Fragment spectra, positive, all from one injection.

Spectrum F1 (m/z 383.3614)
95.0848 2
245.2222 2
320.2937 100 C21H38NO+ (C2H9NO lost)
321.2954 19
322.2990 5
336.2856 3
365.3507 23 C23H45N2O+ (H2O lost)
366.3566 7
Call: Tentatively N-[3-(dimethylamino)propyl]-12-hydroxyoctadec-9-enamide, CCCCCCC(O)CC=CCCCCCCCC(=O)NCCCN(C)C or a related isomer (C23H46N2O2, [M+H]+). Class: Fatty Acyls. Eluted at 381 s.
Ranked candidates for C23H46N2O2 [M+H]+: N-[3-(dimethylamino)propyl]-12-hydroxyoctadec-9-enamide, CCCCCCC(O)CC=CCCCCCCCC(=O)NCCCN(C)C 0.40 | none of these 0.60

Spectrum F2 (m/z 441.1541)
103.0177 4
219.0904 13 C15H11N2+
247.0858 6 C16H11N2O+
318.0860 100 C18H12N3O3+
319.0892 27
320.0912 4
336.0971 7 C18H14N3O4+
337.1017 4
357.1558 4 C23H21N2O2+ (C2N2O2 lost)
399.1674 9
Call: Ion C25H21N4O4+, likely [M+H]+ of C25H20N4O4; structure open. Eluted at 444 s.
Ranked candidates for C25H20N4O4 [M+H]+: COc1ccccc1NC(=O)c1cc2ccccc2c(N=Nc2ccc(C(N)=O)cc2)c1O 0.35 | none of these 0.65

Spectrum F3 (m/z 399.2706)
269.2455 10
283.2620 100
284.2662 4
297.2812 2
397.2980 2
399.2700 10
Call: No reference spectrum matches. Tentative formulas, best first: C22H39O6+ (81% of fragment height). Eluted at 485 s.

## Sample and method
Source given for the study: Homo sapiens
Instrument: maXis
Preparation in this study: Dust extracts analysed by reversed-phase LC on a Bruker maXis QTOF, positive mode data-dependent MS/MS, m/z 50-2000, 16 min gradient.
Health: no asthma
Material: child mattress dust
Data set: Mattress Dust
